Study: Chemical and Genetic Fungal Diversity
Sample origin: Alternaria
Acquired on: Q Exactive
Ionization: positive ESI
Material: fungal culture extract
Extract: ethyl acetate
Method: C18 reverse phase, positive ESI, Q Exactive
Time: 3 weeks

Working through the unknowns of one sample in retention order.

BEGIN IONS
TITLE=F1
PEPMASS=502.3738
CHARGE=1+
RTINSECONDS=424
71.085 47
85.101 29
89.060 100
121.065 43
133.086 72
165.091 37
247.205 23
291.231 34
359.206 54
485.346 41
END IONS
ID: Tentatively CCCCCCCCCc1ccc(OCCOCCOCCOCCOCCOCCO)cc1 or a related isomer (C27H48O7, [M+NH4]+). Confidence 0.51.
Peaks:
  485.346 C27H49O7+
  359.206 C18H31O7+
  247.205 C17H27O+
  165.091 C10H13O2+
  121.065 C8H9O+
  85.101 C6H13+
  71.085 C5H11+
Possible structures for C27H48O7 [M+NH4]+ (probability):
  CCCCCCC(C)(C)c1ccc(OCCOCCOCCOCCOCCOCCO)cc1, p=0.21
  CCCCCCCCCc1ccc(OCCOCCOCCOCCOCCOCCO)cc1, p=0.14
  none of these, p=0.65

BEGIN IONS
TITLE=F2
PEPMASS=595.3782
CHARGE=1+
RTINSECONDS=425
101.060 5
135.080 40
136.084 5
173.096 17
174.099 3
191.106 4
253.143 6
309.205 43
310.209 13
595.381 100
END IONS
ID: Ion formula probably C31H56NaO9+. Confidence 0.61.
Peaks:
  595.381 C31H56NaO9+ (precursor)
  309.205 C18H29O4+
  253.143 C14H21O4+
  191.106 C12H15O2+
  173.096 C12H13O+
  135.080 C9H11O+
  101.060 C5H9O2+

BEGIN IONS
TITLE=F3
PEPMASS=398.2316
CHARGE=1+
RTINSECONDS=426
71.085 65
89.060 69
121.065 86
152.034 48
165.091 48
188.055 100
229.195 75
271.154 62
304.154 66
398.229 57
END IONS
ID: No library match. No formula scored well. Low-mass fragments fit 165.091 C10H13O2+, 121.065 C8H9O+, 89.060 C4H9O2+, 71.085 C5H11+. Commonly read as 89.060 (polyethylene glycol unit), though other structures fit.

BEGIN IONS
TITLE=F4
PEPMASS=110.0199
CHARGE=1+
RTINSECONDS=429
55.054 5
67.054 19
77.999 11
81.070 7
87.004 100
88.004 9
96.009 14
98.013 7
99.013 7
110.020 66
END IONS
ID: Probably not a sample metabolite as such: magnesium adduct ion, MgC2H4N3O+. This scan alone may not settle the call. Confidence 0.89.

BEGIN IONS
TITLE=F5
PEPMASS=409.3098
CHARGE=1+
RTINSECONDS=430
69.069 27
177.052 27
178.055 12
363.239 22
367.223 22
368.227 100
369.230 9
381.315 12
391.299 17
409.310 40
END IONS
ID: Composition C28H41O2+; not identified further. This scan alone may not settle the call. Some main peaks are unassigned, so the spectrum may be mixed.

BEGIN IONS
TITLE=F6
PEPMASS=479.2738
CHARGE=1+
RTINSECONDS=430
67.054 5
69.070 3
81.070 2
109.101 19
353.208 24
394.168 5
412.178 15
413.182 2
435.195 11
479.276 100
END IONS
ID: Ion formula probably C28H40NaO5+. This scan alone may not settle the call. Confidence 0.59.
Peaks:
  479.276 C28H40NaO5+ (precursor)
  353.208 C21H30NaO3+
  109.101 C8H13+
  81.070 C6H9+
  69.070 C5H9+
  67.054 C5H7+

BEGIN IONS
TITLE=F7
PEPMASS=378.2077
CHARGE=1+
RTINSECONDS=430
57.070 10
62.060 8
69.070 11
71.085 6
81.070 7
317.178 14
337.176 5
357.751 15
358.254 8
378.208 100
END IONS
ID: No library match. No formula scored well. Low-mass fragments fit 81.070 C6H9+, 71.085 C5H11+, 69.070 C5H9+, 62.060 C2H8NO+, 57.070 C4H9+.

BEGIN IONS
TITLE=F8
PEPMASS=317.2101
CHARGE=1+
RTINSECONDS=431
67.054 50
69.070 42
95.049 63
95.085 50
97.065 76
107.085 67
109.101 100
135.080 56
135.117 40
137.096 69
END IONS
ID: Likely formula C20H28O3 ([M+H]+, ion C20H29O3+). Confidence 0.85.
Peaks:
  137.096 C9H13O+
  135.117 C10H15+
  135.080 C9H11O+
  109.101 C8H13+
  107.085 C8H11+
  97.065 C6H9O+
  95.085 C7H11+
  95.049 C6H7O+
  69.070 C5H9+
  67.054 C5H7+
Possible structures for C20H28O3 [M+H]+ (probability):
  hydroxyretinoate, CC(C=CC1=C(C)C(O)CCC1(C)C)=CC=CC(C)=CC(=O)O, p=0.16
  Hardwickic acid, CC1CCC2(C)C(C(=O)O)=CCCC2C1(C)CCc1ccoc1, p=0.10
  5,6-epoxyretinoate, CC(C=CC12OC1(C)CCCC2(C)C)=CC=CC(C)=CC(=O)O, p=0.09
  CC1CCC2(C)C(C=O)=CCCC2C1(C)CCC1=COC(=O)C1, p=0.04
  CC(C=CC=C(C)C1C=C2C(C)(C)CCCC2(C)OO1)=CC=O, p=0.04
  none of these, p=0.57
